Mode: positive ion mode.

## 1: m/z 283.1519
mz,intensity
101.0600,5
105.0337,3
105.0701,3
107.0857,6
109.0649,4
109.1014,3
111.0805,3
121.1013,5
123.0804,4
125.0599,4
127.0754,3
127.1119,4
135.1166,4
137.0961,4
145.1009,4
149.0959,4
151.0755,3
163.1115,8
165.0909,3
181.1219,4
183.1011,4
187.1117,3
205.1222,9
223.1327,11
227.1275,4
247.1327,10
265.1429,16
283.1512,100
Small ions: 163.1115 C11H15O+, 149.0959 C10H13O+, 145.1009 C11H13+, 135.1166 C10H15+, 127.1119 C8H15O+, 127.0754 C7H11O2+, 111.0805 C7H11O+, 109.1014 C8H13+, 107.0857 C8H11+, 105.0701 C8H9+, 101.0600 C5H9O2+. RT 168 s.

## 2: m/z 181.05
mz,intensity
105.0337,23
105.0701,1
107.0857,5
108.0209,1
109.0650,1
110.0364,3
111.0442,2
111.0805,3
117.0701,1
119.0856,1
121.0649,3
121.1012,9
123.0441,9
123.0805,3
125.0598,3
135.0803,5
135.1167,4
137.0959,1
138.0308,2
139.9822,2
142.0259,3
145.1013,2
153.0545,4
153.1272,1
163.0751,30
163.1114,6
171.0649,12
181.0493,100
Small ions: 153.0545 C8H9O3+, 125.0598 C7H9O2+, 123.0441 C7H7O2+, 121.0649 C8H9O+, 111.0442 C6H7O2+. RT 166 s.

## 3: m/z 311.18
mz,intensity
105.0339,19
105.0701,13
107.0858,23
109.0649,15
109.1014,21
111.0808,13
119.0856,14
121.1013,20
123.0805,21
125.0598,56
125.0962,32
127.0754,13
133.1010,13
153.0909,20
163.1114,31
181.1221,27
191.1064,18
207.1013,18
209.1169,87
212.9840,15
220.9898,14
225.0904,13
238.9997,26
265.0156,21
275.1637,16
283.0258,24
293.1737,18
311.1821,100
Small ions: 163.1114 C11H15O+, 133.1010 C10H13+, 127.0754 C7H11O2+, 125.0962 C8H13O+, 125.0598 C7H9O2+, 123.0805 C8H11O+, 119.0856 C9H11+, 111.0808 C7H11O+, 109.1014 C8H13+, 109.0649 C7H9O+, 107.0858 C8H11+, 105.0701 C8H9+. RT 168 s.

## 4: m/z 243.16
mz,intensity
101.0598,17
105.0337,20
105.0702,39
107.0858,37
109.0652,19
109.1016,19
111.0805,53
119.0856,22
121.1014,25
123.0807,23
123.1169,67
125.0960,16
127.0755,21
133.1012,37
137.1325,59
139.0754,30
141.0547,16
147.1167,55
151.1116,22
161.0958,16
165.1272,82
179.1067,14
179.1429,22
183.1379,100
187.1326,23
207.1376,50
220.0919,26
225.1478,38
Small ions: 165.1272 C11H17O+, 151.1116 C10H15O+, 141.0547 C7H9O3+, 139.0754 C8H11O2+, 137.1325 C10H17+, 127.0755 C7H11O2+, 125.0960 C8H13O+, 123.1169 C9H15+, 123.0807 C8H11O+, 111.0805 C7H11O+, 109.1016 C8H13+, 109.0652 C7H9O+, 107.0858 C8H11+, 101.0598 C5H9O2+. RT 168 s.

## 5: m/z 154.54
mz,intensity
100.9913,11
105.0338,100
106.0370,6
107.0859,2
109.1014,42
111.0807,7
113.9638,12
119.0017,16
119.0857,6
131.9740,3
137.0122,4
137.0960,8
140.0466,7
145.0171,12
Not annotated. RT 166 s.

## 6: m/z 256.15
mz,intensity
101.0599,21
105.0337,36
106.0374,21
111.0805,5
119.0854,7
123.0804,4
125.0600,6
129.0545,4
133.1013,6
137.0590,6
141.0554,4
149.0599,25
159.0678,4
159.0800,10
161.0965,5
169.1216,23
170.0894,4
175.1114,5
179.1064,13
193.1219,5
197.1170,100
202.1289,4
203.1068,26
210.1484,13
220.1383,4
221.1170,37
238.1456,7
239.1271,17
No confident match or formula. RT 167 s.

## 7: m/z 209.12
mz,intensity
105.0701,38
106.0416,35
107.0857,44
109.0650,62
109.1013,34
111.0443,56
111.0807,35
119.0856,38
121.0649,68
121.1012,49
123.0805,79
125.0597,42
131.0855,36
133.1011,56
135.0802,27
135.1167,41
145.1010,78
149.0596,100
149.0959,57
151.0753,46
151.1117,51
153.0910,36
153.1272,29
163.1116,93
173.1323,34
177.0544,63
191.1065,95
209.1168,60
Not annotated. RT 167 s.

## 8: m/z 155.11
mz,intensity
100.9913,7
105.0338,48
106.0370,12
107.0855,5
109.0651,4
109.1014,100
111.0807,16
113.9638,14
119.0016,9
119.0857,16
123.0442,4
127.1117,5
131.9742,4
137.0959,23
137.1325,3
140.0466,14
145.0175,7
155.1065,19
No annotation. RT 168 s.

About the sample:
Organisms in the study include: Homo sapiens, Felis catus
MS platform: qExactive
Study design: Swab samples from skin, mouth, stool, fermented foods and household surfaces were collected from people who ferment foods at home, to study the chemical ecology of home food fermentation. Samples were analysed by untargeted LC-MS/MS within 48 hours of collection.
Method: C18 reversed phase, positive mode, QExactive, data-dependent MS/MS
Extract: 70% methanol swab extract
Dataset: Fermentation Festival Samples GNPS
Repository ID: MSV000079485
